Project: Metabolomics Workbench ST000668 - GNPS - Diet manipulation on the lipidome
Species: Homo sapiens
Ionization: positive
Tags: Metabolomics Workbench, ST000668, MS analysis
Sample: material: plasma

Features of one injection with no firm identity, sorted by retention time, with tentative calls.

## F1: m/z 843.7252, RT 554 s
strong (>30%): 711.5660 734.6393 [C42H89NO6P+] 776.6873 [C45H95NO6P+ (C4H5N lost)] 843.7214 [precursor]
medium (5-30%): 184.0724 [C5H15NO4P+] 369.3488 771.6187
weak (<5%): 640.6310 671.5717 [C40H80O5P+] 771.6593 [C46H92O6P+ (C3H8N2 lost)]
A weak lead: SM 44:1;O2, C49H99N2O6P, [M+H]+. This scan alone may not settle the call. Confidence 0.55.

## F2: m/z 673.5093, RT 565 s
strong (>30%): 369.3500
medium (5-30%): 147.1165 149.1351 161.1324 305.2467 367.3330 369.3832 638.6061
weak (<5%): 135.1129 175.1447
Fragments with one fitting formula: 161.1324 C12H17+, 147.1165 C11H15+.

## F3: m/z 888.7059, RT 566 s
strong (>30%): 575.5007 [C37H67O4+] 589.4807 [C37H65O5+] 591.4955 [C37H67O5+] 601.5157 [C39H69O4+] 615.4944 [C39H67O5+] 723.6339 774.6652 [C56H86O+•] 798.6548 871.7333
medium (5-30%): 577.5146
The ion is C57H94NO6+. Likely class: Glycerolipids. Confidence 0.98.

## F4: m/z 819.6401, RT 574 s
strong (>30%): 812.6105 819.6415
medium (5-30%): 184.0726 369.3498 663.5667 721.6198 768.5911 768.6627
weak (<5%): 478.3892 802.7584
Tentative composition C51H88NaO6+. Another ion of the same compound would help confirm this.

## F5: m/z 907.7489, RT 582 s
strong (>30%): 840.7018 [C53H94NO6+ (C4H5N lost)] 907.7512 [precursor]
medium (5-30%): 521.4532 573.4833 [C32H65N2O6+] 577.5152 795.6404 800.6696 [C54H88O4+•] 823.6744 [C55H87N2O3+ (C2H12O3 lost)] 831.6425 831.7085
Tentative composition C57H99N2O6+. Another ion of the same compound would help confirm this. Confidence 0.83.

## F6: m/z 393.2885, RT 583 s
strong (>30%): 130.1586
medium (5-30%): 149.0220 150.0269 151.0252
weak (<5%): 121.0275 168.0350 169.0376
Fragments with one fitting formula: 130.1586 C8H20N+. Formula candidates: C26H37N2O+, score 0.22.

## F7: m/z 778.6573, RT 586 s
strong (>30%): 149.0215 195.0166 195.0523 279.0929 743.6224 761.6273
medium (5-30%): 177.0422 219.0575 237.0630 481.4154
Neutral losses: H2O + NH3 to 743.6224.

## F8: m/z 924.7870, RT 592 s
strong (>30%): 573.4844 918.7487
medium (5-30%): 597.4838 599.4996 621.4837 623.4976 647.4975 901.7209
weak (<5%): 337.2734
Tentative composition C59H104NO6+. The selected precursor is its M+2 isotope peak.

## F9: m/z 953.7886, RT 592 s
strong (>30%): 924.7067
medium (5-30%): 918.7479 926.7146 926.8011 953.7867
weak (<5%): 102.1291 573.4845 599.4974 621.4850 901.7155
Tentative composition C59H105N2O7+. Another ion of the same compound would help confirm this. Much of the strong signal is not assigned to this ion.

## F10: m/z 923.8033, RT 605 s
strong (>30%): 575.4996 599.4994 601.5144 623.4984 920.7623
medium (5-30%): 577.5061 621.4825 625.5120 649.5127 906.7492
Tentative composition C60H107O6+.

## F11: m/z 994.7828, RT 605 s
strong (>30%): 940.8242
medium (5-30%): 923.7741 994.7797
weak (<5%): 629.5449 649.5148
Tentative composition C65H104NO6+. Much of the strong signal is not assigned to this ion.

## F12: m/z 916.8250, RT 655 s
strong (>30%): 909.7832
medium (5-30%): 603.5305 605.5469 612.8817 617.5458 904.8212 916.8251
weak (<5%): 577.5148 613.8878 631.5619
The ion is C58H110NO6+. This scan alone may not settle the call. Much of the strong signal is not assigned to this ion.

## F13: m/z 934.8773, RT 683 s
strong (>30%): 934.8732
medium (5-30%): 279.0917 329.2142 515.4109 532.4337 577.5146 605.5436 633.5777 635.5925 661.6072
The ion is C59H116NO6+.

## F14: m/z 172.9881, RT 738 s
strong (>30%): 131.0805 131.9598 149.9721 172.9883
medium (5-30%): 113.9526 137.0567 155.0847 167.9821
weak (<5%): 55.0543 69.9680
Reads as inorganic or metal-containing ion. Confidence 0.80.
